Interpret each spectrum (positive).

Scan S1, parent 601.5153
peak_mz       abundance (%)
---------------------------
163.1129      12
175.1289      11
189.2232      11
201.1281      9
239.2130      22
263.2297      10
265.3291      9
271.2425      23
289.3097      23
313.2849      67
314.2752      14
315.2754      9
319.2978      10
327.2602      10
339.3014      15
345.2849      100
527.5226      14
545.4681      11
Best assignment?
Ion formula probably C39H69O4+. Much of the strong signal is not assigned to this ion. Observed at 1526 s.

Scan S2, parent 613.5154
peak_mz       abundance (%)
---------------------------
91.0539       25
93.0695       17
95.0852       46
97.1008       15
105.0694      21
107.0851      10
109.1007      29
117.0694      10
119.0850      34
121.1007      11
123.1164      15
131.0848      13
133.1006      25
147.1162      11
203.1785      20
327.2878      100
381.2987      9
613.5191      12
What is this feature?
Ion formula probably C40H69O4+. Observed at 1527 s.
Peak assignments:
91.0539 C7H7+
93.0695 C7H9+
95.0852 C7H11+
97.1008 C7H13+
105.0694 C8H9+
107.0851 C8H11+
109.1007 C8H13+
117.0694 C9H9+
119.0850 C9H11+
121.1007 C9H13+
123.1164 C9H15+
131.0848 C10H11+
133.1006 C10H13+
147.1162 C11H15+
203.1785 C15H23+
327.2878 C20H39O3+
381.2987 C23H41O4+
613.5191 C40H69O4+ precursor

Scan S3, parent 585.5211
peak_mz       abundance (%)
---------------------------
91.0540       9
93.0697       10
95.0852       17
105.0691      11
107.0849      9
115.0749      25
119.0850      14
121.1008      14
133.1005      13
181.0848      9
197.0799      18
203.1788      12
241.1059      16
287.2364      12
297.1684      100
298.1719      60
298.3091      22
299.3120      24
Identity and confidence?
Fragments with one fitting formula: 133.1005 C10H13+, 121.1008 C9H13+, 119.0850 C9H11+, 115.0749 C6H11O2+, 107.0849 C8H11+, 105.0691 C8H9+, 95.0852 C7H11+, 93.0697 C7H9+, 91.0540 C7H7+. Observed at 1532 s.

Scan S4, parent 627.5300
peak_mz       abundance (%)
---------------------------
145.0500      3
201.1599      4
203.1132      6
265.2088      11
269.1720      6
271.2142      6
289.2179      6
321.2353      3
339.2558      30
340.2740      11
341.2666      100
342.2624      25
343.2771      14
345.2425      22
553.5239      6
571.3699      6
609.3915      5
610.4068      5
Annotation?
Ion formula probably C41H71O4+. Observed at 1535 s.
Peak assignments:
340.2740 C24H36O+•
341.2666 C20H37O4+

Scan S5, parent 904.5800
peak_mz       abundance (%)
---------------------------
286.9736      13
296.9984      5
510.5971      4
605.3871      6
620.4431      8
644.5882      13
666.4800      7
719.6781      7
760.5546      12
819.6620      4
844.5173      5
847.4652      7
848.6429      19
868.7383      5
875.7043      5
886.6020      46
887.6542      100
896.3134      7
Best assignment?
Ion formula probably C47H85NO13P+. What was isolated is the M+2 isotope of that ion. Observed at 1537 s.

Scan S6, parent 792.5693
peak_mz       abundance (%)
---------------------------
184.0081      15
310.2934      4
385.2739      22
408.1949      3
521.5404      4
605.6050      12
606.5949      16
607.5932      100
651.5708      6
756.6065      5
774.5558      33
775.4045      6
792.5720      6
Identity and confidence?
Probably PS 36:0, C42H82NO10P, as [M+H]+. This scan alone may not settle the call. (p = 0.73). Observed at 1538 s.
Peak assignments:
385.2739 C28H35N+•
792.5720 C42H83NO10P+ precursor

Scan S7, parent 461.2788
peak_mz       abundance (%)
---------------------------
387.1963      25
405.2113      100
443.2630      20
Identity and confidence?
No confident match or formula. Observed at 1543 s.

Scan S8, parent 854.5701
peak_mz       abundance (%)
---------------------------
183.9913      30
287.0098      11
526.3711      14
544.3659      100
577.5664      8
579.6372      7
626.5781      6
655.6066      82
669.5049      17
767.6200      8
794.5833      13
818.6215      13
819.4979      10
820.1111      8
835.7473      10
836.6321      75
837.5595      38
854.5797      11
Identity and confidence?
Ion formula probably C43H85NO13P+. This scan alone may not settle the call. Observed at 1546 s.

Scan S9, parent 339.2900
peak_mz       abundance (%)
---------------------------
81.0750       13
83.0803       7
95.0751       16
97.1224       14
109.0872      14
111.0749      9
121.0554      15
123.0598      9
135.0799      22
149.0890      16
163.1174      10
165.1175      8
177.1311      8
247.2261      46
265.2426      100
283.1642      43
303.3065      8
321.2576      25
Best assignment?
Fragments with one fitting formula: 135.0799 C9H11O+. Observed at 1547 s.

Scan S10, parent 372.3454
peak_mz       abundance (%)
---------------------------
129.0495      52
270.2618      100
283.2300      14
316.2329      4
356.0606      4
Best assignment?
Ion formula probably C22H46NO3+. This scan alone may not settle the call. Much of the strong signal is not assigned to this ion. Observed at 1553 s.

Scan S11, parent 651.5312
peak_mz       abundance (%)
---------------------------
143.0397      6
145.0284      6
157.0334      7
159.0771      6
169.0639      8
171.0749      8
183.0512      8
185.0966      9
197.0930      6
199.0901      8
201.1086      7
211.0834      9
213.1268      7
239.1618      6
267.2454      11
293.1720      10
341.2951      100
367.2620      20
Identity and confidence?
Composition C43H71O4+; not identified further. This scan alone may not settle the call. Much of the strong signal is not assigned to this ion. Observed at 1555 s.

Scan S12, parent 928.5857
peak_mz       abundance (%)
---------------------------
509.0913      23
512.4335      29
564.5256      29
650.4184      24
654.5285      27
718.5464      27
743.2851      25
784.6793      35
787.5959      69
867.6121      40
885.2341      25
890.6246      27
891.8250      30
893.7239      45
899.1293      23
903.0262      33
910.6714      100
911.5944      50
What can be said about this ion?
Ion formula probably C49H87NO13P+. This scan alone may not settle the call. Observed at 1555 s.

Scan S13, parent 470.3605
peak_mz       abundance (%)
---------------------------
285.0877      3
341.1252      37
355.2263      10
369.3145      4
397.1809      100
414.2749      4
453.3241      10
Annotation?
Composition C30H48NO3+; not identified further. This scan alone may not settle the call. Much of the strong signal is not assigned to this ion. Observed at 1556 s.

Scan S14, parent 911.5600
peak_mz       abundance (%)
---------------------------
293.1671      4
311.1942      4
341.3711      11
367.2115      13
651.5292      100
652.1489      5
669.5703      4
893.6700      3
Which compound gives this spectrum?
Ion C49H84O13P+, likely [M+H]+ of C49H83O13P; structure open. Class: Glycerophospholipids. (p = 0.81). Observed at 1556 s.

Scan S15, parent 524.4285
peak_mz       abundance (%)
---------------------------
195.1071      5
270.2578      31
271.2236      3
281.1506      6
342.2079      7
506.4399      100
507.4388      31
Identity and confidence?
Composition C31H58NO5+; not identified further. This scan alone may not settle the call. Observed at 1560 s.

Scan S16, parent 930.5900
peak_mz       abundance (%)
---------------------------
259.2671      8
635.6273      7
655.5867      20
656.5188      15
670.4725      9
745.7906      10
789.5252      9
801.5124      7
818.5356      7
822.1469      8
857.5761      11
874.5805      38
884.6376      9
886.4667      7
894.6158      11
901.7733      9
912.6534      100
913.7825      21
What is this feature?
Ion formula probably C49H87NO13P+. What was isolated is the M+2 isotope of that ion. Observed at 1561 s.

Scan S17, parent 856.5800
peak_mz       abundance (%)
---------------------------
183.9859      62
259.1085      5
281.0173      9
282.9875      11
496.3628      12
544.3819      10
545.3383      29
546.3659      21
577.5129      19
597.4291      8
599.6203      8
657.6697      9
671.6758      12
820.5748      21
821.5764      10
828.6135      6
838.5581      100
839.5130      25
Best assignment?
Ion formula probably C50H83NO8P+. This scan alone may not settle the call. Observed at 1562 s.

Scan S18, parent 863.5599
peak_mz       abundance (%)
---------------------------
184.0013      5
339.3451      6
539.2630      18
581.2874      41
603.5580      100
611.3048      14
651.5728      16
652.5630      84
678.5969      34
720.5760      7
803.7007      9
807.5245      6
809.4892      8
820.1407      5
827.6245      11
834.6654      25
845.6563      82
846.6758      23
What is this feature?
Ion formula probably C45H84O13P+. This scan alone may not settle the call. Observed at 1564 s.

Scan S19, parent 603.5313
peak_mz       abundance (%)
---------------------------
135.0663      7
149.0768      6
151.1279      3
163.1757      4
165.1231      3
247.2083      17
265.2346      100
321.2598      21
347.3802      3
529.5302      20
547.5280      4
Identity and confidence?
Composition C39H71O4+; not identified further. This scan alone may not settle the call. Observed at 1570 s.

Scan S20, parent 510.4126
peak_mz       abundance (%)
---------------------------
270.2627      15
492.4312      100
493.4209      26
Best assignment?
Ion formula probably C30H56NO5+. This scan alone may not settle the call. Much of the strong signal is not assigned to this ion. Observed at 1570 s.

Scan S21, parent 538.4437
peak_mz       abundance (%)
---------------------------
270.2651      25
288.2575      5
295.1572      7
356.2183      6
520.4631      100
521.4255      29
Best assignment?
Ion formula probably C32H60NO5+. This scan alone may not settle the call. Much of the strong signal is not assigned to this ion. Observed at 1571 s.

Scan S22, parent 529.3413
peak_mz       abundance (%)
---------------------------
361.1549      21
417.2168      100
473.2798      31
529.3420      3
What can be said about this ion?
Ion formula probably C32H50O4P+. (p = 0.52). Observed at 1578 s.
Peak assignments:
361.1549 C20H26O4P+
417.2168 C24H34O4P+
473.2798 C28H42O4P+
529.3420 C32H50O4P+ precursor

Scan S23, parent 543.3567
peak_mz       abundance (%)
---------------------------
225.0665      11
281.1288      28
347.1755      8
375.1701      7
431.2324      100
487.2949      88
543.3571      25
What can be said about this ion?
Ion C33H52O4P+, likely [M+H]+ of C33H51O4P; structure open. (p = 0.90). Observed at 1579 s.
Peak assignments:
225.0665 C11H14O3P+
281.1288 C15H22O3P+
347.1755 C20H28O3P+
375.1701 C21H28O4P+
431.2324 C25H36O4P+
487.2949 C29H44O4P+
543.3571 C33H52O4P+ precursor

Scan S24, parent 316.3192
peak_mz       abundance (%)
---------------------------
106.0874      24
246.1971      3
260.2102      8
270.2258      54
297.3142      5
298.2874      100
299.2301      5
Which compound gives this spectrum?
Ion formula probably C19H42NO2+. Observed at 1580 s.

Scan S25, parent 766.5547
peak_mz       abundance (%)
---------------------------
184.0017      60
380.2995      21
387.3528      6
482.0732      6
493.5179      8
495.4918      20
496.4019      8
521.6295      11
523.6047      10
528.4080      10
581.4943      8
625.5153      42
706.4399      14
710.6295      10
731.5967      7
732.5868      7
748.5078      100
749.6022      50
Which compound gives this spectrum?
Ion formula probably C40H81NO10P+. Much of the strong signal is not assigned to this ion. Observed at 1581 s.

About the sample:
Species: Homo sapiens
Acquired on: LTQ Orbitrap Velos
Preparation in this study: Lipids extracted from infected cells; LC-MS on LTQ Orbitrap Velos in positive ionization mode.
This injection: method: lipidomics, positive ionization, LTQ Orbitrap Velos; time: 48 h post-infection; treatment: mock infection; strain: 2B4; material: cells; dose: MOI 5
Dataset: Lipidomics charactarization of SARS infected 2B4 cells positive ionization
